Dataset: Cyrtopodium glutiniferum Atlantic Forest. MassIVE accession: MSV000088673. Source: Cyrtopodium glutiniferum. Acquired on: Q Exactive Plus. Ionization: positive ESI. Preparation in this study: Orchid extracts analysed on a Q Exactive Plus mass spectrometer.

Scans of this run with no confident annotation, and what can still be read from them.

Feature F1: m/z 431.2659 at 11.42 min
86.097 | 1.00 <C5H12N+>; 87.100 | 0.05; 146.060 | 0.05 <C9H8NO+>; 188.071 | 0.19 <C11H10NO2+>; 199.181 | 0.22 <C11H23N2O+>; 205.098 | 0.19 <C11H13N2O2+>; 227.176 | 0.28 <C12H23N2O2+>; 431.268 | 0.04 <precursor>
Assignment: C23H35N4O4+; most likely C23H34N4O4 as [M+H]+. No structure assigned. (p = 0.99).
Ranked candidates for C23H34N4O4 [M+H]+: CC(C)CC(N)C(=O)NC(CC(C)C)C(=O)NC(Cc1c[nH]c2ccccc12)C(=O)O: 17% | CCC(C)C(N)C(=O)NC(CC(C)C)C(=O)NC(Cc1c[nH]c2ccccc12)C(=O)O: 12% | CCC(C)C(NC(=O)C(N)CC(C)C)C(=O)NC(Cc1c[nH]c2ccccc12)C(=O)O: 10% | CCC(C)C(N)C(=O)NC(C(=O)NC(Cc1c[nH]c2ccccc12)C(=O)O)C(C)CC: 8% | not listed: 53%

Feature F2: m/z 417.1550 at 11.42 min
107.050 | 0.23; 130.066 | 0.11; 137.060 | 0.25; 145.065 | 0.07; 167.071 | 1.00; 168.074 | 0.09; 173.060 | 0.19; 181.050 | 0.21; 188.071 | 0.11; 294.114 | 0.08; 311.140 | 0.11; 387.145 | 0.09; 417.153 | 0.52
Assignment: Fragments with one fitting formula: 145.065 C10H9O+, 130.066 C9H8N+, 107.050 C7H7O+. Formula: undetermined. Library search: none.

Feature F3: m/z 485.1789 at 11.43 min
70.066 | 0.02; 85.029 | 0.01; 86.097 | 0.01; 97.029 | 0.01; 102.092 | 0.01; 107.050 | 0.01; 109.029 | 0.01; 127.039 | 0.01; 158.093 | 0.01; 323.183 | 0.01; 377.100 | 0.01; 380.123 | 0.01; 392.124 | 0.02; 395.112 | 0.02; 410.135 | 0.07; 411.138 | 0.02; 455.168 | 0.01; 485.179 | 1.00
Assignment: Fragments with one fitting formula: 127.039 C6H7O3+, 109.029 C6H5O2+, 107.050 C7H7O+, 102.092 C5H12NO+, 97.029 C5H5O2+, 86.097 C5H12N+, 85.029 C4H5O2+, 70.066 C4H8N+. Formula: undetermined. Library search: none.

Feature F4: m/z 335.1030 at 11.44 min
173.081 | 0.05; 229.077 | 0.05 <C16H9N2+>; 257.072 | 1.00 <C17H9N2O+ loss of C2H6O3>; 258.076 | 0.20; 274.074 | 0.10; 289.098 | 0.19 <C18H13N2O2+ loss of CH2O2>; 290.102 | 0.07; 307.109 | 0.42 <C18H15N2O3+ loss of CO>; 308.112 | 0.14; 318.208 | 0.04; 335.104 | 0.93 <precursor>
Assignment: [M+H]+ of C19H14N2O4; best candidate, uncertain: COc1cc(-c2nc(C(=O)O)cc3c2[nH]c2ccccc23)ccc1O. (p = 0.59).
Ranked candidates for C19H14N2O4 [M+H]+: COc1cc(-c2nc(C(=O)O)cc3c2[nH]c2ccccc23)ccc1O: 59% | not listed: 41%

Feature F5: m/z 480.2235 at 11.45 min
70.066 | 0.10; 107.050 | 0.23 <C7H7O+>; 137.060 | 0.10 <C8H9O2+>; 161.060 | 0.08 <C10H9O2+>; 167.071 | 1.00 <C9H11O3+>; 168.074 | 0.11; 181.050 | 0.75 <C9H9O4+>; 182.053 | 0.09; 233.081 | 0.37 <C13H13O4+>; 235.097 | 0.38 <C13H15O4+>; 251.092 | 0.21; 263.092 | 0.10; 281.102 | 0.08 <C14H17O6+>; 399.144 | 0.07; 417.155 | 0.90 <C22H25O8+ loss of C2H9NO>; 418.159 | 0.25; 435.167 | 0.26 <C22H27O9+ loss of C2H7N>; 436.169 | 0.11
Assignment: C24H34NO9+; most likely C24H30O9 as [M+NH4]+. No structure assigned. (p = 0.85)

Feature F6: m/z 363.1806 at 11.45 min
81.071 | 0.39 <C6H9+>; 90.055 | 0.17; 93.071 | 0.23 <C7H9+>; 95.050 | 0.19 <C6H7O+>; 95.086 | 0.18 <C7H11+>; 107.050 | 0.34 <C7H7O+>; 109.065 | 0.41 <C7H9O+>; 123.081 | 0.41 <C8H11O+>; 137.060 | 0.42 <C8H9O2+>; 167.071 | 0.29 <C9H11O3+>; 189.091 | 0.18 <C12H13O2+>; 264.171 | 0.18; 291.196 | 1.00 <C18H27O3+ loss of C2O3>; 292.199 | 0.18; 309.206 | 0.19; 327.218 | 0.20; 345.226 | 0.25; 363.178 | 0.41 <precursor>
Assignment: C20H27O6+; most likely C20H26O6 as [M+H]+. No structure assigned. (p = 0.82)

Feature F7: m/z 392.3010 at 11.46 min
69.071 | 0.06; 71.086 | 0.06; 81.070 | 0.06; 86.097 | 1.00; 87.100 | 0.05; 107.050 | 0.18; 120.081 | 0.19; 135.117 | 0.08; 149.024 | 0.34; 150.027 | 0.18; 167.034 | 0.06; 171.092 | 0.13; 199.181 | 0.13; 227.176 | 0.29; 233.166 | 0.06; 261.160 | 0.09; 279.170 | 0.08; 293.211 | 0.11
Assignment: Fragments with one fitting formula: 171.092 C11H11N2+, 149.024 C8H5O3+, 135.117 C10H15+, 120.081 C8H10N+, 107.050 C7H7O+, 86.097 C5H12N+, 81.070 C6H9+, 71.086 C5H11+, 69.071 C5H9+. Formula: undetermined. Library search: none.

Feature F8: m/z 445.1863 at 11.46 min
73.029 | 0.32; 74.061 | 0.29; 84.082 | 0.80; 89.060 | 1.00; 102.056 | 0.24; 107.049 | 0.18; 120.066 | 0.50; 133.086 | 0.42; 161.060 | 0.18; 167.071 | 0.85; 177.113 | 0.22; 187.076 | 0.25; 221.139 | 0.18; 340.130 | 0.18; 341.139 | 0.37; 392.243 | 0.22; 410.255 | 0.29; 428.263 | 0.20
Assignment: Fragments with one fitting formula: 133.086 C6H13O3+, 120.066 C4H10NO3+, 107.049 C7H7O+, 102.056 C4H8NO2+, 89.060 C4H9O2+, 84.082 C5H10N+. Formula: undetermined. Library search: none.

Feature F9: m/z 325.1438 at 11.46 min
67.055 | 0.13 <C5H7+>; 79.055 | 0.14 <C6H7+>; 81.071 | 0.22 <C6H9+>; 91.055 | 0.70 <C7H7+>; 93.071 | 0.23 <C7H9+>; 95.050 | 0.13 <C6H7O+>; 95.086 | 0.27 <C7H11+>; 97.102 | 0.15 <C7H13+>; 107.050 | 0.20 <C7H7O+>; 107.086 | 0.12 <C8H11+>; 109.102 | 0.16 <C8H13+>; 121.065 | 0.12 <C8H9O+>; 123.081 | 0.16 <C8H11O+>; 137.060 | 0.21 <C8H9O2+>; 175.076 | 0.30 <C11H11O2+>; 289.181 | 0.19; 307.190 | 0.24; 325.144 | 1.00 <precursor>
Assignment: Ion formula probably C20H21O4+. (p = 0.86)

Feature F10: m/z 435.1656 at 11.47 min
107.050 | 0.28 <C7H7O+>; 145.065 | 0.15 <C10H9O+>; 161.060 | 0.11 <C10H9O2+>; 167.071 | 0.83 <C9H11O3+>; 173.060 | 0.12 <C11H9O2+>; 181.050 | 0.98 <C9H9O4+>; 201.055 | 0.12 <C12H9O3+>; 205.086 | 0.10 <C12H13O3+>; 218.058 | 0.11 <C12H10O4+•>; 221.081 | 0.13; 233.081 | 0.74 <C13H13O4+>; 234.085 | 0.12; 235.097 | 0.14 <C13H15O4+>; 251.092 | 0.20 <C13H15O5+>; 263.093 | 0.16 <C14H15O5+>; 417.156 | 1.00 <C22H25O8+ loss of H2O>; 418.159 | 0.25; 435.164 | 0.11 <precursor>
Assignment: [M+H]+ of C22H26O9; a weak lead is Ciwujiatone, COc1cc(C(=O)C2COC(c3cc(OC)c(O)c(OC)c3)C2CO)cc(OC)c1O or something close to it. (p = 0.52).
Ranked candidates for C22H26O9 [M+H]+: Ciwujiatone, COc1cc(C(=O)C2COC(c3cc(OC)c(O)c(OC)c3)C2CO)cc(OC)c1O: 44% | COc1cc(C2OCC3C2COC3(O)c2cc(OC)c(O)c(OC)c2)cc(OC)c1O (in silico): 3% | not listed: 53%

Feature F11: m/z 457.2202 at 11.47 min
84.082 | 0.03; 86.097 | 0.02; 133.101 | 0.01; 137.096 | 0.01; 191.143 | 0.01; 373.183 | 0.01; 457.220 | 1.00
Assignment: Fragments with one fitting formula: 137.096 C9H13O+, 133.101 C10H13+, 86.097 C5H12N+, 84.082 C5H10N+. Formula: undetermined. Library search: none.

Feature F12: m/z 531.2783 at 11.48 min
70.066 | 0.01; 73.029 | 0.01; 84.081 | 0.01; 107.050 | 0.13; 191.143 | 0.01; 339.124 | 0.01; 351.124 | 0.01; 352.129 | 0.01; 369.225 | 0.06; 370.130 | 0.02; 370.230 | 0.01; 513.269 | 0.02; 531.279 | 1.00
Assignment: Neutral losses: H2O to 513.269, C6H10O5 to 369.225. Fragments with one fitting formula: 107.050 C7H7O+, 73.029 C3H5O2+, 70.066 C4H8N+. Formula: undetermined. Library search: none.

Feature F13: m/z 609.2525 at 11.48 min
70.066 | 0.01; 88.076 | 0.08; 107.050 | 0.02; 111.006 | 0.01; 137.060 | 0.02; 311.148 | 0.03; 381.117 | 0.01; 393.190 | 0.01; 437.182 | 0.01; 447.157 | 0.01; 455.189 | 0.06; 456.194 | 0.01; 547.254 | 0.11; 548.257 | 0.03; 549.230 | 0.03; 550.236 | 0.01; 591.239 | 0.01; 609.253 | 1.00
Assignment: Fragments with one fitting formula: 137.060 C8H9O2+, 107.050 C7H7O+, 88.076 C4H10NO+, 70.066 C4H8N+. Formula: undetermined. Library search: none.

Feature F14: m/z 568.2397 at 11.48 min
137.060 | 1.00 <C8H9O2+>; 138.063 | 0.08; 568.240 | 0.20 <precursor>
Assignment: Ion formula probably C27H38NO12+. (p = 0.71)

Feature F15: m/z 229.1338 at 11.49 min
53.039 | 0.01 <C4H5+>; 67.055 | 0.01 <C5H7+>; 81.034 | 0.01 <C5H5O+>; 86.061 | 0.01 <C4H8NO+>; 94.066 | 0.06 <C6H8N+>; 98.061 | 0.02 <C5H8NO+>; 107.050 | 0.02 <C7H7O+>; 135.092 | 0.13 <C8H11N2+ loss of C6H6O>; 136.096 | 0.01; 145.065 | 0.01 <C10H9O+ loss of C4H8N2>; 151.087 | 0.01 <C8H11N2O+ loss of C6H6>; 153.103 | 0.17 <C8H13N2O+ loss of C6H4>; 154.106 | 0.02; 194.082 | 0.01; 212.108 | 0.02 <C14H14NO+ loss of NH3>; 213.102 | 0.01; 229.134 | 1.00 <precursor>
Assignment: [M+H]+ of C14H16N2O; best candidate, uncertain: Bacillipyrazine A, Cc1nc(C)c(Cc2ccc(O)cc2)nc1C. (p = 0.67).
Ranked candidates for C14H16N2O [M+H]+: Bacillipyrazine A, Cc1nc(C)c(Cc2ccc(O)cc2)nc1C: 67% | not listed: 33%

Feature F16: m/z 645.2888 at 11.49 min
107.050 | 0.01 <C7H7O+>; 179.069 | 0.05 <C8H12NaO3+>; 189.053 | 0.25 <C9H10NaO3+>; 190.057 | 0.02; 221.115 | 0.20 <C11H18NaO3+>; 222.119 | 0.03; 239.090 | 0.02 <C10H16NaO5+>; 251.126 | 0.05 <C12H20NaO4+>; 252.134 | 0.06; 265.142 | 0.14 <C13H22NaO4+>; 266.145 | 0.02; 433.186 | 0.04 <C21H30NaO8+>; 448.208 | 0.10 <C22H33NaO8+•>; 449.210 | 0.03; 645.290 | 1.00 <precursor>
Assignment: C32H46NaO12+; most likely C32H46O12 as [M+Na]+. No structure assigned. (p = 0.73)

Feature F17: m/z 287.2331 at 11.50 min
57.071 | 0.07 <C4H9+ from *CCCC>; 109.102 | 0.04 <C8H13+>; 127.112 | 0.11 <C8H15O+ from *C(=O)CCCCCCC>; 184.170 | 1.00 <C11H22NO+ from *CCCNC(=O)CCCCCCC>; 185.174 | 0.15; 287.234 | 0.04 <precursor>
Assignment: [M+H]+ of C15H30N2O3, probably carboxymethyl-dimethyl-[3-(octanoylamino)propyl]azanium, CCCCCCCC(=O)NCCC[N+](C)(C)CC(=O)[O-]. (p = 0.80).
Ranked candidates for C15H30N2O3 [M+H]+: carboxymethyl-dimethyl-[3-(octanoylamino)propyl]azanium, CCCCCCCC(=O)NCCC[N+](C)(C)CC(=O)[O-]: 80% | not listed: 20%

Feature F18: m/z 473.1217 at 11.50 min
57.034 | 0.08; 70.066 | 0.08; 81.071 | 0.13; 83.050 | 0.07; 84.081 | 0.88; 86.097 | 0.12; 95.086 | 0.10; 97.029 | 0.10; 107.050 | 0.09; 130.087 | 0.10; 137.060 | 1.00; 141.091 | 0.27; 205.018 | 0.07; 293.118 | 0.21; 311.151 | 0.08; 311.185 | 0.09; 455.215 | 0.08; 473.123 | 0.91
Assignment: Fragments with one fitting formula: 130.087 C6H12NO2+, 107.050 C7H7O+, 97.029 C5H5O2+, 95.086 C7H11+, 86.097 C5H12N+, 84.081 C5H10N+, 83.050 C5H7O+, 81.071 C6H9+, 70.066 C4H8N+, 57.034 C3H5O+. Formula: undetermined. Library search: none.

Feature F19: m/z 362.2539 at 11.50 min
67.055 | 0.12 <C5H7+>; 76.040 | 0.09; 81.071 | 0.17 <C6H9+>; 91.055 | 0.08 <C7H7+>; 95.086 | 0.13 <C7H11+>; 107.050 | 0.09 <C7H7O+>; 109.065 | 0.08 <C7H9O+>; 123.081 | 0.10 <C8H11O+>; 131.050 | 0.15 <C9H7O+>; 137.060 | 1.00 <C8H9O2+>; 138.064 | 0.24; 163.076 | 0.11 <C10H11O2+>; 175.076 | 0.10 <C11H11O2+>; 189.092 | 0.18 <C12H13O2+>; 291.197 | 0.22 <C18H27O3+ loss of H9NO3>; 309.206 | 0.13; 326.233 | 0.17; 344.161 | 0.09
Assignment: Ion formula probably C18H36NO6+. (p = 0.77)

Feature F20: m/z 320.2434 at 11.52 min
81.071 | 0.13 <C6H9+>; 84.081 | 0.45 <C5H10N+>; 85.085 | 0.25; 93.071 | 0.11 <C7H9+>; 103.055 | 0.22 <C8H7+>; 126.092 | 0.78 <C7H12NO+>; 127.095 | 0.51; 131.050 | 0.93 <C9H7O+>; 132.053 | 1.00; 136.076 | 0.31 <C8H10NO+>; 137.060 | 0.21 <C8H9O2+>; 138.092 | 0.28 <C8H12NO+>; 152.071 | 0.11 <C8H10NO2+>; 164.071 | 0.86; 196.097 | 0.13; 261.090 | 0.11; 289.086 | 0.11; 303.161 | 0.26
Assignment: Ion formula probably C16H34NO5+. This ion alone may not settle the call. (p = 0.65)

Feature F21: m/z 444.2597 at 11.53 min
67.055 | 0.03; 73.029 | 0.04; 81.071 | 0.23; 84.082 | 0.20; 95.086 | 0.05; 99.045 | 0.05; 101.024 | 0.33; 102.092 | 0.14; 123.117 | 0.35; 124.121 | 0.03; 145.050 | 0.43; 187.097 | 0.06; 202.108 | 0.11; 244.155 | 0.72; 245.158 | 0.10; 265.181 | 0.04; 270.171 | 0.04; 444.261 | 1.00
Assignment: Fragments with one fitting formula: 145.050 C6H9O4+, 123.117 C9H15+, 102.092 C5H12NO+, 101.024 C4H5O3+, 99.045 C5H7O2+, 95.086 C7H11+, 84.082 C5H10N+, 81.071 C6H9+. Formula: undetermined. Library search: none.

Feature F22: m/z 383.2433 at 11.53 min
81.071 | 0.85 <C6H9+>; 85.029 | 0.44 <C4H5O2+>; 93.070 | 0.66 <C7H9+>; 95.086 | 0.70 <C7H11+>; 105.071 | 0.57 <C8H9+>; 107.086 | 0.61 <C8H11+>; 109.102 | 0.81 <C8H13+>; 119.086 | 0.61 <C9H11+>; 121.101 | 0.68 <C9H13+>; 127.112 | 0.49 <C8H15O+>; 133.102 | 0.69 <C10H13+>; 135.117 | 0.67 <C10H15+>; 147.118 | 0.49 <C11H15+>; 159.042 | 0.49; 159.117 | 0.53 <C12H15+>; 203.179 | 1.00; 221.191 | 0.43 <C15H25O+>; 383.246 | 0.70 <precursor>
Assignment: Ion formula probably C21H35O6+. (p = 0.72)

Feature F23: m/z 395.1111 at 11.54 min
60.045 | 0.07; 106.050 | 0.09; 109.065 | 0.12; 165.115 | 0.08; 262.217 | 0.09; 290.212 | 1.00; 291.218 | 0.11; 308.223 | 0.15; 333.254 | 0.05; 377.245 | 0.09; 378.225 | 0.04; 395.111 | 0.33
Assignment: Ion formula C17H24KO8+; adduct and structure open. This ion alone may not settle the call.

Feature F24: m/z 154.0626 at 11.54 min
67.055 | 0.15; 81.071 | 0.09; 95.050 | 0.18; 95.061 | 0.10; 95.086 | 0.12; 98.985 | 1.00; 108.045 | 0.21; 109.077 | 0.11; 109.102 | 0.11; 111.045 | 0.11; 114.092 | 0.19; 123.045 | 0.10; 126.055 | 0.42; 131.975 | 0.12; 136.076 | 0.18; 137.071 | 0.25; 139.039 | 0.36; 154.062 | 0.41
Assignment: Fragments with one fitting formula: 139.039 C7H7O3+, 126.055 C6H8NO2+, 123.045 C7H7O2+, 111.045 C6H7O2+, 108.045 C6H6NO+, 95.061 C5H7N2+, 95.050 C6H7O+, 81.071 C6H9+. Formula: undetermined. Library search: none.

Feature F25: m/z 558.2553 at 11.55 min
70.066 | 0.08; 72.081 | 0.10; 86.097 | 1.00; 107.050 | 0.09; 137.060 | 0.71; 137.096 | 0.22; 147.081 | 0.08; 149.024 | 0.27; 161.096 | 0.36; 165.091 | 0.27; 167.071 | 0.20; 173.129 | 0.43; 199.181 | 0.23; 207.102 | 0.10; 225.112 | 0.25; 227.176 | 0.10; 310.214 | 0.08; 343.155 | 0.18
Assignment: Fragments with one fitting formula: 173.129 C8H17N2O2+, 107.050 C7H7O+, 86.097 C5H12N+, 72.081 C4H10N+, 70.066 C4H8N+. Formula: undetermined. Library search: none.
